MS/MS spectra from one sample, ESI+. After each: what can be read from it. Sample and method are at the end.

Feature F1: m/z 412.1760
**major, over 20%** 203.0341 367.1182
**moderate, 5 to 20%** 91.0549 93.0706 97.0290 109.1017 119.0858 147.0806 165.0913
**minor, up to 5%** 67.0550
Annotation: Precursor loses C2H7N to 367.1182. Formula candidates: C23H26NO6+ 0.81. The first would be C23H25NO6 as [M+H]+. If C23H26NO6+: peaks explained: 367.1182 C21H19O6+, 203.0341 C11H7O4+, 165.0913 C10H13O2+, 147.0806 C10H11O+, 119.0858 C9H11+, 109.1017 C8H13+, 97.0290 C5H5O2+, 93.0706 C7H9+, 91.0549 C7H7+. It comes off at 3.5 min.

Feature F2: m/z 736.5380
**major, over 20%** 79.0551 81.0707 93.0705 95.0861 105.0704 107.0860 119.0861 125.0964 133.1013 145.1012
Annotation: Formula candidates: C42H74NO9+ 0.64. The first would be C42H73NO9 as [M+H]+. If C42H74NO9+: fragments: 145.1012 C11H13+, 133.1013 C10H13+, 125.0964 C8H13O+, 119.0861 C9H11+, 107.0860 C8H11+, 105.0704 C8H9+, 95.0861 C7H11+, 93.0705 C7H9+, 81.0707 C6H9+, 79.0551 C6H7+. It comes off at 4.6 min.

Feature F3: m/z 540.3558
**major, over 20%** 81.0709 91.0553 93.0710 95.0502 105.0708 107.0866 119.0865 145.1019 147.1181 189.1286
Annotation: Small ions: 147.1181 C11H15+, 145.1019 C11H13+, 119.0865 C9H11+, 107.0866 C8H11+, 105.0708 C8H9+, 95.0502 C6H7O+, 93.0710 C7H9+, 91.0553 C7H7+, 81.0709 C6H9+. Possible markers: 91.0553 (benzyl or tropylium). Formula candidates: C29H50NO8+ 0.20. It comes off at 3.9 min.

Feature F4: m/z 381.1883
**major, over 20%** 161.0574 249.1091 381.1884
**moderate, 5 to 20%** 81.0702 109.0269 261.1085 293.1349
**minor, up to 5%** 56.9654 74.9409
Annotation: Best ion formula, uncertain: C18H30NaO7+. A better scan would help confirm this. It comes off at 2.7 min.
Annotated peaks: 81.0702 = C6H9+; 109.0269 = C4H6NaO2+; 161.0574 = C8H10NaO2+; 249.1091 = C12H18NaO4+ (loss of C6H12O3); 381.1884 = C18H30NaO7+ (precursor)

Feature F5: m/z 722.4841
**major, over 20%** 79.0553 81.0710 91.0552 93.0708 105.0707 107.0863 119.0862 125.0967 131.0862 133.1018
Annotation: Ion C40H68NO10+, likely [M+NH4]+ of C40H64O10; structure open. It comes off at 3.9 min.
Annotated peaks: 79.0553 = C6H7+; 81.0710 = C6H9+; 91.0552 = C7H7+; 93.0708 = C7H9+; 105.0707 = C8H9+; 107.0863 = C8H11+; 119.0862 = C9H11+; 125.0967 = C8H13O+; 131.0862 = C10H11+; 133.1018 = C10H13+

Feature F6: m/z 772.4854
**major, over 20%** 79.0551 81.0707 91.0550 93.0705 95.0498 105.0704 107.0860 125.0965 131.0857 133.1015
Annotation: Ion C40H70NO13+, likely [M+NH4]+ of C40H66O13; structure open. It comes off at 3.3 min.
Annotated peaks: 79.0551 = C6H7+; 81.0707 = C6H9+; 91.0550 = C7H7+; 93.0705 = C7H9+; 95.0498 = C6H7O+; 105.0704 = C8H9+; 107.0860 = C8H11+; 125.0965 = C8H13O+; 131.0857 = C10H11+; 133.1015 = C10H13+
Candidates for C40H66O13 [M+NH4]+, with the chance of each: Laidlomycin propionate, CCC(=O)OCC1(O)OC(C2CC(C)C(C3(C)CCC(C4(C)CCC5(CC(O)C(C)C(C(C)C(OC(=O)CC)C(C)C(=O)O)O5)O4)O3)O2)C(C)CC1C (0.47); COC1CC(CC2CCC(C)C(C(C)C(=O)O)O2)OC2(OC(C)(C3CCC(C)(C4OC(C5OC(C)(O)C(C)C(O)C5C)CC4C(=O)O)O3)CC2C)C1C (0.05); Grisorixin G1, COC1CC(CC2CCC(C)C(C(C)C(=O)O)O2)OC2(OC(C)(C3CCC(C)(C4OC(C5OC(C)(O)C(C)CC5C(=O)O)CC4CO)O3)CC2C)C1C (0.05); COC1CC(CC2CCC(C)C(C(C)C(=O)O)O2)OC2(OC(C)(C3CCC(C)(C4OC(C5OC(C)(O)C(C)(O)CC5C(=O)O)CC4C)O3)CC2C)C1C (0.04); CCC(=O)OC1CC2(CCC(C)(C3CCC(C)(C4OC(C5OC(O)(CO)C(C)CC5C)CC4C)O3)O2)OC(C(C)C(OC(=O)CC)C(C)C(=O)O)C1C (0.03); other (0.36)

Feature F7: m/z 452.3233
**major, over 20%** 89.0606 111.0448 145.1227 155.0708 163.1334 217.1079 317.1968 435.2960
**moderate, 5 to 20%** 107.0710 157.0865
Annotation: [M+NH4]+ of C22H42O8, probably Bis[2-(2-butoxyethoxy)ethyl] hexandioate, CCCCOCCOCCOC(=O)CCCCC(=O)OCCOCCOCCCC. It comes off at 4.5 min.
Annotated peaks: 89.0606 = C4H9O2+; 107.0710 = C4H11O3+; 111.0448 = C6H7O2+; 145.1227 = C8H17O2+ (*CCOCCOCCCC); 155.0708 = C8H11O3+; 157.0865 = C8H13O3+; 163.1334 = C8H19O3+ (*OCCOCCOCCCC); 217.1079 = C10H17O5+; 435.2960 = C22H43O8+ (loss of NH3)
Candidates for C22H42O8 [M+NH4]+, with the chance of each: Bis[2-(2-butoxyethoxy)ethyl] hexandioate, CCCCOCCOCCOC(=O)CCCCC(=O)OCCOCCOCCCC (0.71); bis[2-(2-butoxyethoxy)ethyl] 2-propylpropanedioate, CCCCOCCOCCOC(=O)C(CCC)C(=O)OCCOCCOCCCC (0.03); other (0.26)

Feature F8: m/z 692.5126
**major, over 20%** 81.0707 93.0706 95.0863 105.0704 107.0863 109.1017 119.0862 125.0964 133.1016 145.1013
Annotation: Formula candidates: C40H70NO8+ 0.51; C37H74NO8S+ 0.09. The first would be C40H69NO8 as [M+H]+. If C40H70NO8+: fragments: 145.1013 C11H13+, 133.1016 C10H13+, 125.0964 C8H13O+, 119.0862 C9H11+, 109.1017 C8H13+, 107.0863 C8H11+, 105.0704 C8H9+, 95.0863 C7H11+, 93.0706 C7H9+, 81.0707 C6H9+. It comes off at 4.6 min.

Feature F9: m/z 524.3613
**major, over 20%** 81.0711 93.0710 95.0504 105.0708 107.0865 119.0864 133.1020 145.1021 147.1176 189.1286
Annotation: Best ion formula, uncertain: C29H50NO7+. This spectrum alone may not be enough to confirm it. It comes off at 3.8 min.
Annotated peaks: 81.0711 = C6H9+; 93.0710 = C7H9+; 95.0504 = C6H7O+; 105.0708 = C8H9+; 107.0865 = C8H11+; 119.0864 = C9H11+; 133.1020 = C10H13+; 145.1021 = C11H13+; 147.1176 = C11H15+; 189.1286 = C13H17O+

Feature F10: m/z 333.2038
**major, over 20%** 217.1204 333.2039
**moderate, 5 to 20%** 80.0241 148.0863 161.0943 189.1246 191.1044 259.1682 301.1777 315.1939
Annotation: Ion C18H30NaO4+, likely [M+Na]+ of C18H30O4; structure open. It comes off at 3.2 min.
Annotated peaks: 161.0943 = C9H14NaO+ (loss of C9H16O3); 189.1246 = C11H18NaO+ (loss of C7H12O3); 191.1044 = C10H16NaO2+ (loss of C8H14O2); 217.1204 = C12H18NaO2+ (loss of C6H12O2); 259.1682 = C15H24NaO2+ (loss of C3H6O2); 301.1777 = C17H26NaO3+ (loss of CH4O); 315.1939 = C18H28NaO3+ (loss of H2O); 333.2039 = C18H30NaO4+ (precursor)

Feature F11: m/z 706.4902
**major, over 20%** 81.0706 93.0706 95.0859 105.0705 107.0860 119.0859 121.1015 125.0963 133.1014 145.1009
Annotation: Ion C40H68NO9+, likely [M+NH4]+ of C40H64O9; structure open. It comes off at 4.4 min.
Annotated peaks: 81.0706 = C6H9+; 93.0706 = C7H9+; 95.0859 = C7H11+; 105.0705 = C8H9+; 107.0860 = C8H11+; 119.0859 = C9H11+; 121.1015 = C9H13+; 125.0963 = C8H13O+; 133.1014 = C10H13+; 145.1009 = C11H13+

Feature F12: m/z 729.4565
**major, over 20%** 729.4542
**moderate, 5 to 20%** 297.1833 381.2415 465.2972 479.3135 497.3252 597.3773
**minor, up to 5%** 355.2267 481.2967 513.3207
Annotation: Ion C40H66NaO10+, likely [M+Na]+ of C40H66O10; structure open. This ion alone may not settle the call. It comes off at 4.6 min.
Annotated peaks: 297.1833 = C18H26NaO2+; 465.2972 = C28H42NaO4+; 479.3135 = C29H44NaO4+; 481.2967 = C28H42NaO5+; 597.3773 = C34H54NaO7+ (loss of C6H12O3); 729.4542 = C40H66NaO10+ (precursor)

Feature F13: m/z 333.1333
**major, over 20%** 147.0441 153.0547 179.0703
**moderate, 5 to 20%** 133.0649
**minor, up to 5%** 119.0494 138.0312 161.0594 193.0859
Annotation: [M+H]+ of C18H20O6; a weak lead is Duartin (-), COc1ccc(C2COc3c(ccc(O)c3OC)C2)c(OC)c1O or something close to it. It comes off at 3.0 min.
Annotated peaks: 119.0494 = C8H7O+; 133.0649 = C9H9O+; 147.0441 = C9H7O2+ (loss of C9H14O4); 153.0547 = C8H9O3+ (loss of C10H12O3); 179.0703 = C10H11O3+ (loss of C8H10O3)
Candidates for C18H20O6 [M+H]+, with the chance of each: Duartin (-), COc1ccc(C2COc3c(ccc(O)c3OC)C2)c(OC)c1O (0.34); 8,5'-dihydroxy-7,3',4'-trimethoxyflavan, COc1ccc2c(c1O)OC(c1cc(O)c(OC)c(OC)c1)CC2 (0.12); other (0.54)

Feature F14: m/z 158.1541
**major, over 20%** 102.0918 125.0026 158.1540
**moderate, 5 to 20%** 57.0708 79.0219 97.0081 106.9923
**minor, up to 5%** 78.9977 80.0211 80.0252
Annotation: Ion C9H20NO+, likely [M+H]+ of C9H19NO; structure open. It comes off at 3.0 min.

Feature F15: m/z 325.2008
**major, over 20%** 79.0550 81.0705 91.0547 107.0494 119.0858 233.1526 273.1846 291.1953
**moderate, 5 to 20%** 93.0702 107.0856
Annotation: Composition C18H29O5+; not identified further. It comes off at 3.3 min.
Annotated peaks: 79.0550 = C6H7+; 81.0705 = C6H9+; 91.0547 = C7H7+; 93.0702 = C7H9+; 107.0494 = C7H7O+; 107.0856 = C8H11+; 119.0858 = C9H11+

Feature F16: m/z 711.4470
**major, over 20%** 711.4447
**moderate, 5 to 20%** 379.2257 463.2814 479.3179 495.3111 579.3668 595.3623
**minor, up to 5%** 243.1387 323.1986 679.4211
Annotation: Ion C40H64NaO9+, likely [M+Na]+ of C40H64O9; structure open. This ion alone may not settle the call. It comes off at 4.5 min.
Annotated peaks: 243.1387 = C16H19O2+; 323.1986 = C20H28NaO2+; 379.2257 = C23H32NaO3+; 463.2814 = C28H40NaO4+; 479.3179 = C31H43O4+; 579.3668 = C34H52NaO6+ (loss of C6H12O3); 595.3623 = C34H52NaO7+ (loss of C6H12O2); 679.4211 = C39H60NaO8+ (loss of CH4O); 711.4447 = C40H64NaO9+ (precursor)

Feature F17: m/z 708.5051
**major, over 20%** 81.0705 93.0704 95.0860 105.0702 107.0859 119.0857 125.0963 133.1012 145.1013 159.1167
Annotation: Ion C40H70NO9+, likely [M+NH4]+ of C40H66O9; structure open. It comes off at 4.3 min.
Annotated peaks: 81.0705 = C6H9+; 93.0704 = C7H9+; 95.0860 = C7H11+; 105.0702 = C8H9+; 107.0859 = C8H11+; 119.0857 = C9H11+; 125.0963 = C8H13O+; 133.1012 = C10H13+; 145.1013 = C11H13+; 159.1167 = C12H15+

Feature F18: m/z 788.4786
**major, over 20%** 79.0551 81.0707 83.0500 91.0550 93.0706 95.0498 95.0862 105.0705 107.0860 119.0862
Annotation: Small ions: 119.0862 C9H11+, 107.0860 C8H11+, 105.0705 C8H9+, 95.0862 C7H11+, 95.0498 C6H7O+, 93.0706 C7H9+, 91.0550 C7H7+, 83.0500 C5H7O+, 81.0707 C6H9+, 79.0551 C6H7+. Possible markers: 91.0550 (benzyl or tropylium). It comes off at 3.4 min.

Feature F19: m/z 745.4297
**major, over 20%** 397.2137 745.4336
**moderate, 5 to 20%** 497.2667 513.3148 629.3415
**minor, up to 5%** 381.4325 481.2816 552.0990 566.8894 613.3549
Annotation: Ion C40H66KO10+, likely [M+K]+ of C40H66O10; structure open. This ion alone may not settle the call. It comes off at 4.6 min.
Annotated peaks: 397.2137 = C23H34KO3+; 481.2816 = C26H41O8+; 497.2667 = C28H42KO5+; 613.3549 = C34H54KO7+ (loss of C6H12O3); 745.4336 = C40H66KO10+ (precursor)

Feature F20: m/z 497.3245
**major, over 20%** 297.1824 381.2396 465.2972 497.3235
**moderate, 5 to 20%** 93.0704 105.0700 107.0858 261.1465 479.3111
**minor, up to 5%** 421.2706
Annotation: Ion C29H46NaO5+, likely [M+Na]+ of C29H46O5; structure open. It comes off at 4.3 min.
Annotated peaks: 93.0704 = C7H9+; 105.0700 = C8H9+; 107.0858 = C8H11+; 261.1465 = C14H22NaO3+; 297.1824 = C18H26NaO2+; 381.2396 = C23H34NaO3+ (loss of C6H12O2); 421.2706 = C26H38NaO3+ (loss of C3H8O2); 465.2972 = C28H42NaO4+ (loss of CH4O); 497.3235 = C29H46NaO5+ (precursor)

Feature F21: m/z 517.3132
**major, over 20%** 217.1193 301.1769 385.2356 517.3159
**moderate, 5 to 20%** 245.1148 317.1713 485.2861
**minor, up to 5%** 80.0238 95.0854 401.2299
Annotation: Precursor loses CH4O to 485.2861. Formula candidates: C25H45N2O9+ 0.53; C26H41N6O5+ 0.12. The first would be C25H44N2O9 as [M+H]+. If C25H45N2O9+: fragment formulas: 485.2861 C24H41N2O8+, 401.2299 C19H33N2O7+, 385.2356 C19H33N2O6+, 317.1713 C14H25N2O6+, 301.1769 C14H25N2O5+, 245.1148 C10H17N2O5+, 217.1193 C9H17N2O4+, 95.0854 C7H11+. It comes off at 3.5 min.

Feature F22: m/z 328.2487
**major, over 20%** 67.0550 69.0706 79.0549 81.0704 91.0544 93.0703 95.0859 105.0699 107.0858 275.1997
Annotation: Ion C18H34NO4+, likely [M+NH4]+ of C18H30O4; structure open. It comes off at 3.7 min.
Annotated peaks: 67.0550 = C5H7+; 69.0706 = C5H9+; 79.0549 = C6H7+; 81.0704 = C6H9+; 91.0544 = C7H7+; 93.0703 = C7H9+; 95.0859 = C7H11+; 105.0699 = C8H9+; 107.0858 = C8H11+

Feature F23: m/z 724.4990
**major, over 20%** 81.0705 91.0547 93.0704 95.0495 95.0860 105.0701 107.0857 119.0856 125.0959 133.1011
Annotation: Ion C40H70NO10+, likely [M+NH4]+ of C40H66O10; structure open. It comes off at 3.9 min.
Annotated peaks: 81.0705 = C6H9+; 91.0547 = C7H7+; 93.0704 = C7H9+; 95.0495 = C6H7O+; 95.0860 = C7H11+; 105.0701 = C8H9+; 107.0857 = C8H11+; 119.0856 = C9H11+; 125.0959 = C8H13O+; 133.1011 = C10H13+

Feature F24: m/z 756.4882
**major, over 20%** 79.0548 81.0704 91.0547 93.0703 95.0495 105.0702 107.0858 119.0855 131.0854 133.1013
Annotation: Ion C40H70NO12+, likely [M+NH4]+ of C40H66O12; structure open. It comes off at 3.6 min.
Annotated peaks: 79.0548 = C6H7+; 81.0704 = C6H9+; 91.0547 = C7H7+; 93.0703 = C7H9+; 95.0495 = C6H7O+; 105.0702 = C8H9+; 107.0858 = C8H11+; 119.0855 = C9H11+; 131.0854 = C10H11+; 133.1013 = C10H13+

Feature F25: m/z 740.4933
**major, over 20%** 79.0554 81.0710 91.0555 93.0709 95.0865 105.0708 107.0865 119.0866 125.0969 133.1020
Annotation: Ion C40H70NO11+, likely [M+NH4]+ of C40H66O11; structure open. It comes off at 3.9 min.
Annotated peaks: 79.0554 = C6H7+; 81.0710 = C6H9+; 91.0555 = C7H7+; 93.0709 = C7H9+; 95.0865 = C7H11+; 105.0708 = C8H9+; 107.0865 = C8H11+; 119.0866 = C9H11+; 125.0969 = C8H13O+; 133.1020 = C10H13+

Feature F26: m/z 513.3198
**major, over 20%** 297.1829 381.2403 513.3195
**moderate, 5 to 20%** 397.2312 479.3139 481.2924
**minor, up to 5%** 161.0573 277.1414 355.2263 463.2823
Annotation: Ion C29H46NaO6+, likely [M+Na]+ of C29H46O6; structure open. This ion alone may not settle the call. It comes off at 4.4 min.
Annotated peaks: 161.0573 = C8H10NaO2+; 297.1829 = C18H26NaO2+; 381.2403 = C23H34NaO3+ (loss of C6H12O3); 481.2924 = C28H42NaO5+ (loss of CH4O); 513.3195 = C29H46NaO6+ (precursor)

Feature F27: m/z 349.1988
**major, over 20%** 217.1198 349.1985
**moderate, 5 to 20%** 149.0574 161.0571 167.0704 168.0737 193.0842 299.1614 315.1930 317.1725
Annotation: Ion C18H30NaO5+, likely [M+Na]+ of C18H30O5; structure open. It comes off at 3.3 min.
Annotated peaks: 149.0574 = C7H10NaO2+; 161.0571 = C8H10NaO2+ (loss of C10H20O3); 167.0704 = C9H11O3+ (loss of C9H19NaO2); 193.0842 = C9H14NaO3+ (loss of C9H16O2); 217.1198 = C12H18NaO2+ (loss of C6H12O3); 317.1725 = C17H26NaO4+ (loss of CH4O); 349.1985 = C18H30NaO5+ (precursor)

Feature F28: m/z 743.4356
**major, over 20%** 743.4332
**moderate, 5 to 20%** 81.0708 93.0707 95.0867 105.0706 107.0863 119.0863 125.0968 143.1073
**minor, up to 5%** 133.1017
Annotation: Ion C40H64NaO11+, likely [M+Na]+ of C40H64O11; structure open. This ion alone may not settle the call. It comes off at 4.2 min.
Annotated peaks: 81.0708 = C6H9+; 93.0707 = C7H9+; 95.0867 = C7H11+; 105.0706 = C8H9+; 107.0863 = C8H11+; 119.0863 = C9H11+; 125.0968 = C8H13O+; 133.1017 = C10H13+; 143.1073 = C8H15O2+; 743.4332 = C40H64NaO11+ (precursor)

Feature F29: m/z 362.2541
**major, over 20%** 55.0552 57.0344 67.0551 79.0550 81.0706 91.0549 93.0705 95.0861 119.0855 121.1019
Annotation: Ion C18H36NO6+, likely [M+NH4]+ of C18H32O6; structure open. It comes off at 3.7 min.
Annotated peaks: 55.0552 = C4H7+; 57.0344 = C3H5O+; 67.0551 = C5H7+; 79.0550 = C6H7+; 81.0706 = C6H9+; 91.0549 = C7H7+; 93.0705 = C7H9+; 95.0861 = C7H11+; 119.0855 = C9H11+; 121.1019 = C9H13+

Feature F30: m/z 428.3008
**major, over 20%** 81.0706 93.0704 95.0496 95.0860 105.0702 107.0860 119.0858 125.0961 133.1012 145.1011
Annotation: Best ion formula, uncertain: C23H42NO6+. This ion alone may not settle the call. It comes off at 3.4 min.
Annotated peaks: 81.0706 = C6H9+; 93.0704 = C7H9+; 95.0496 = C6H7O+; 95.0860 = C7H11+; 105.0702 = C8H9+; 107.0860 = C8H11+; 119.0858 = C9H11+; 125.0961 = C8H13O+; 133.1012 = C10H13+; 145.1011 = C11H13+

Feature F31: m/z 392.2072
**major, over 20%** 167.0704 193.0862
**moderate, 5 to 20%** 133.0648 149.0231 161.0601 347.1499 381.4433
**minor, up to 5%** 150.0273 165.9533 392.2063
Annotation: Best ion formula, uncertain: C21H30NO6+. It comes off at 3.3 min.
Annotated peaks: 133.0648 = C9H9O+; 149.0231 = C8H5O3+; 161.0601 = C10H9O2+; 167.0704 = C9H11O3+; 193.0862 = C11H13O3+ (loss of C10H17NO3); 347.1499 = C19H23O6+ (loss of C2H7N); 392.2063 = C21H30NO6+ (precursor)

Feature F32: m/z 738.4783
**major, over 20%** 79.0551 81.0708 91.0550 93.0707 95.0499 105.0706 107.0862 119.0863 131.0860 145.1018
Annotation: Ion C40H68NO11+, likely [M+NH4]+ of C40H64O11; structure open. It comes off at 4.1 min.
Annotated peaks: 79.0551 = C6H7+; 81.0708 = C6H9+; 91.0550 = C7H7+; 93.0707 = C7H9+; 95.0499 = C6H7O+; 105.0706 = C8H9+; 107.0862 = C8H11+; 119.0863 = C9H11+; 131.0860 = C10H11+; 145.1018 = C11H13+

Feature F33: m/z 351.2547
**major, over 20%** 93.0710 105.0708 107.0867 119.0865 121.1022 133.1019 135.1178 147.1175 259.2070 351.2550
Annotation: Ion C21H35O4+, likely [M+H]+ of C21H34O4; structure open. It comes off at 3.8 min.
Annotated peaks: 93.0710 = C7H9+; 105.0708 = C8H9+; 107.0867 = C8H11+; 119.0865 = C9H11+; 121.1022 = C9H13+; 133.1019 = C10H13+; 135.1178 = C10H15+; 147.1175 = C11H15+; 259.2070 = C18H27O+ (loss of C3H8O3); 351.2550 = C21H35O4+ (precursor)

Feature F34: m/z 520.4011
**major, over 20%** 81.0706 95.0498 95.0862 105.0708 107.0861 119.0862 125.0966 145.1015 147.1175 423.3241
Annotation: Ion C31H54NO5+, likely [M+NH4]+ of C31H50O5; structure open. It comes off at 4.3 min.
Annotated peaks: 81.0706 = C6H9+; 95.0498 = C6H7O+; 95.0862 = C7H11+; 105.0708 = C8H9+; 107.0861 = C8H11+; 119.0862 = C9H11+; 125.0966 = C8H13O+; 145.1015 = C11H13+; 147.1175 = C11H15+

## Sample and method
Source: Acalypha siamensis
Instrument: Q Exactive
Study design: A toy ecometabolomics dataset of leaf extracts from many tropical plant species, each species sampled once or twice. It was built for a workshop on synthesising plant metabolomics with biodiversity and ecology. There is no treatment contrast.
Material: leaves
Method: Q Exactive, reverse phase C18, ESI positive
Extract: ethyl acetate (100%)
Data set: sdiv ecometabolomics toydataset
